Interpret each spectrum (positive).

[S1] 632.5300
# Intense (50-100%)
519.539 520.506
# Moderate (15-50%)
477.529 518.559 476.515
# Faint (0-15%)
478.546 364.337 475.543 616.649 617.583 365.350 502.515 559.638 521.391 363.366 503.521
Reads as inorganic or metal-containing ion. A better scan would help confirm this. (p = 0.74). It comes off at 2105 s.

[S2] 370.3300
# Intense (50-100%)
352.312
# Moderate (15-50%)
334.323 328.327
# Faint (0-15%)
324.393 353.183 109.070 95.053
The ion is C22H44NO3+. A better scan would help confirm this. Much of the strong signal is not assigned to this ion. It comes off at 2119 s.

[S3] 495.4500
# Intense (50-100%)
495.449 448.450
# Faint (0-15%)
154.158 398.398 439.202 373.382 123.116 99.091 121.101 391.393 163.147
Candidate ion formulas, none certain: C30H59N2O3+, score 0.58. If right, neutral C30H58N2O3, [M+H]+. Under C30H59N2O3+: main product ions: 398.398 C25H52NO2+, 154.158 C10H20N+. It comes off at 2125 s.

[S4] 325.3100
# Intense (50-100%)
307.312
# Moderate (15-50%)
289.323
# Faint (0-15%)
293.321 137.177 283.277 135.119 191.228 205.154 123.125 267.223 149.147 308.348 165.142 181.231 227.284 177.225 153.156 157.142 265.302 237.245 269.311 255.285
The ion is C21H41O2+. A better scan would help confirm this. Much of the strong signal is not assigned to this ion. It comes off at 2127 s.

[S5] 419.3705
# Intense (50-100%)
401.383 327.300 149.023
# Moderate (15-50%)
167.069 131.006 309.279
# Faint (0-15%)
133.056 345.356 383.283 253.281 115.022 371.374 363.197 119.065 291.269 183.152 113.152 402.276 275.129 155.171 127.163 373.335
Best ion formula, uncertain: C24H51O5+. A better scan would help confirm this. Much of the strong signal is not assigned to this ion. It comes off at 2110 s.

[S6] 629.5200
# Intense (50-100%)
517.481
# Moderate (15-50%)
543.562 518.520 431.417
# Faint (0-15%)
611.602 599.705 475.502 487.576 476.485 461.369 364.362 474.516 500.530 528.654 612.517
Reads as inorganic or metal-containing ion. (p = 0.65). It comes off at 2114 s.

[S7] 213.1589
# Intense (50-100%)
153.127 [C10H17O+ (CH4N2O lost)] 138.097
# Moderate (15-50%)
195.149 [C11H19N2O+ (H2O lost)] 196.146
# Faint (0-15%)
98.095 [C6H12N+ (C5H9NO2 lost)] 155.168 112.112 [C7H14N+ (C4H7NO2 lost)] 113.085 156.183 177.230 114.065 154.168
Best ion formula, uncertain: C11H21N2O2+. (p = 0.89). It comes off at 2099 s.

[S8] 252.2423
# Intense (50-100%)
180.149 [C10H18N3+ (C5H12 lost)]
# Moderate (15-50%)
138.089 153.117 140.078
# Faint (0-15%)
195.181 155.124 113.085
C15H30N3+; most likely C15H29N3 as [M+H]+. No structure assigned. A better scan would help confirm this. (p = 0.91). It comes off at 2113 s.

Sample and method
Organism: Homo sapiens
Instrument: LTQ Orbitrap Velos
Treatment: icMERS-CoV infection
Material: primary human airway epithelial cells
Method: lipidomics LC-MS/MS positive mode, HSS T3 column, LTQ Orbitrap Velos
Time: 24 h
Study: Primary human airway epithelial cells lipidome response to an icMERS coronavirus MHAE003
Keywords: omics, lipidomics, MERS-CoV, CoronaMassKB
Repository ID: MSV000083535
